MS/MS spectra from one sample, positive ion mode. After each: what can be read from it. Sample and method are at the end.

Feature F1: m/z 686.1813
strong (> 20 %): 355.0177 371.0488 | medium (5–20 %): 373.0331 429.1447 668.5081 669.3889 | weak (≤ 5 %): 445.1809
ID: Reads as siloxane background ion. This scan alone may not settle the call. Eluted at 973 s.

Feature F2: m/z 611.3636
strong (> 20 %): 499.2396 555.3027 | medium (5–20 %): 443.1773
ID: Best ion formula, uncertain: C40H52O3P+. Class: Benzene and substituted derivatives. Eluted at 992 s.
Candidates for C40H51O3P [M+H]+, with the chance of each: CC(C)(C)c1ccc(OP(Oc2ccc(-c3ccccc3)cc2)Oc2ccc(C(C)(C)C)cc2C(C)(C)C)c(C(C)(C)C)c1 (in silico) 0.10; none of these 0.90
Annotated peaks: 555.3027 C36H44O3P+ loss of C4H8; 499.2396 C32H36O3P+ loss of C8H16; 443.1773 C28H28O3P+ loss of C12H24

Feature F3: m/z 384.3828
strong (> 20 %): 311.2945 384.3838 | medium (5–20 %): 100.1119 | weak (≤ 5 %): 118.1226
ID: Tentatively Diethylaminoethyl stearate, CCCCCCCCCCCCCCCCCC(=O)OCCN(CC)CC or a related isomer (C24H49NO2, [M+H]+). Class: Fatty Acyls. Eluted at 1011 s.
Candidates for C24H49NO2 [M+H]+, with the chance of each: Diethylaminoethyl stearate, CCCCCCCCCCCCCCCCCC(=O)OCCN(CC)CC 0.53; none of these 0.47
Annotated peaks: 384.3838 C24H50NO2+ (precursor); 311.2945 C20H39O2+ loss of C4H11N; 118.1226 C6H16NO+; 100.1119 C6H14N+

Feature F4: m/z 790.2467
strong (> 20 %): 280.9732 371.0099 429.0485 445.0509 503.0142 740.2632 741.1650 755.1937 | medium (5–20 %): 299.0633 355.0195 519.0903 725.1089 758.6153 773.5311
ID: Reads as siloxane background ion. This scan alone may not settle the call. Eluted at 1037 s.

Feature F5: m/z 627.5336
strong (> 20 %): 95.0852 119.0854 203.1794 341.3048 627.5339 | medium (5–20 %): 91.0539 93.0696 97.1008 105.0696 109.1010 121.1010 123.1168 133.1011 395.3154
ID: Best ion formula, uncertain: C41H71O4+. Eluted at 1038 s.
Annotated peaks: 627.5339 C41H71O4+ (precursor); 395.3154 C24H43O4+; 341.3048 C21H41O3+; 203.1794 C15H23+; 133.1011 C10H13+; 123.1168 C9H15+; 121.1010 C9H13+; 119.0854 C9H11+; 109.1010 C8H13+; 105.0696 C8H9+; 97.1008 C7H13+; 95.0852 C7H11+; 93.0696 C7H9+; 91.0539 C7H7+

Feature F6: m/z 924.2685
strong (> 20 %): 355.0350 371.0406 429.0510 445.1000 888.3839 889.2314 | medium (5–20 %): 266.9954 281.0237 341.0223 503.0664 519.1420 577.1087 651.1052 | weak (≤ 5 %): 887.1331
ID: Reads as siloxane background ion. This scan alone may not settle the call. Eluted at 1053 s.

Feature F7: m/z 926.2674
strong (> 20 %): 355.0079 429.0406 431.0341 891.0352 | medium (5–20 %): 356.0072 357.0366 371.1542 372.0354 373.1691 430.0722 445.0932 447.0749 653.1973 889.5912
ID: Reads as siloxane background ion. This scan alone may not settle the call. Eluted at 1054 s.

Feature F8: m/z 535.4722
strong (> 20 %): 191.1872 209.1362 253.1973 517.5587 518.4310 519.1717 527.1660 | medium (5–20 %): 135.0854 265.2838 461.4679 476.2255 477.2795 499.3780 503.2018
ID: Ion formula C34H63O4+; adduct and structure open. This scan alone may not settle the call. Eluted at 1085 s.

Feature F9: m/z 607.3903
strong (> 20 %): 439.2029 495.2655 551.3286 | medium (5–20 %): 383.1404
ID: C38H56O4P+; most likely C38H55O4P as [M+H]+. No structure assigned. Eluted at 1098 s.
Candidates for C38H55O4P [M+H]+, with the chance of each: CC(C)(C)c1ccc(OP(=O)(Oc2ccc(C(C)(C)C)cc2C(C)(C)C)Oc2ccc(C(C)(C)C)cc2C(C)(C)C)cc1 (in silico) 0.16; (2-tert-butylphenyl) bis(2,4-ditert-butylphenyl) phosphate, CC(C)(C)c1ccc(OP(=O)(Oc2ccccc2C(C)(C)C)Oc2ccc(C(C)(C)C)cc2C(C)(C)C)c(C(C)(C)C)c1 0.04; none of these 0.80
Annotated peaks: 551.3286 C34H48O4P+ loss of C4H8; 495.2655 C30H40O4P+ loss of C8H16; 439.2029 C26H32O4P+ loss of C12H24; 383.1404 C22H24O4P+

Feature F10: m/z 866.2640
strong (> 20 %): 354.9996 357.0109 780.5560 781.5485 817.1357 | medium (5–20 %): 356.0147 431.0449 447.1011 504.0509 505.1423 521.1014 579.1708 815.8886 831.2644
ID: Reads as siloxane background ion. This scan alone may not settle the call. Eluted at 1133 s.

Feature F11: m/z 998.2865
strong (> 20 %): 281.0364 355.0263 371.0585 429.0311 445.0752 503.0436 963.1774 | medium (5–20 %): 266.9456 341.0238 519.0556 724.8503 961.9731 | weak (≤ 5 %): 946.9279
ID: Reads as siloxane background ion. This scan alone may not settle the call. Eluted at 1144 s.

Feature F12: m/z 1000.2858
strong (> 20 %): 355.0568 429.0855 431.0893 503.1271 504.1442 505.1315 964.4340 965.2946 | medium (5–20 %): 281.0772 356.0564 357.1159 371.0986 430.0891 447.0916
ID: Reads as siloxane background ion. This scan alone may not settle the call. Eluted at 1144 s.

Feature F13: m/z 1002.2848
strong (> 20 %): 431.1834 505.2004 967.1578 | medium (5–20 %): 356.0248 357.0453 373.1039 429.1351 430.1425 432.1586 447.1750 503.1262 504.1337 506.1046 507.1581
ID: Reads as siloxane background ion. This scan alone may not settle the call. Eluted at 1146 s.

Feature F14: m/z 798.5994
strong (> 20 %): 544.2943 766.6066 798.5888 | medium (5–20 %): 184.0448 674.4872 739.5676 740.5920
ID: Ion formula C45H85NO8P+; adduct and structure open. This scan alone may not settle the call. Eluted at 1160 s.

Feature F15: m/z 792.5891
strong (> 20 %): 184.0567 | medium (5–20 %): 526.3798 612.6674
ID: Best ion formula, uncertain: C46H83NO7P+. Another ion of the same compound would help confirm this. Eluted at 1186 s.

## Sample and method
Acquired on: LTQ Velos ETD
This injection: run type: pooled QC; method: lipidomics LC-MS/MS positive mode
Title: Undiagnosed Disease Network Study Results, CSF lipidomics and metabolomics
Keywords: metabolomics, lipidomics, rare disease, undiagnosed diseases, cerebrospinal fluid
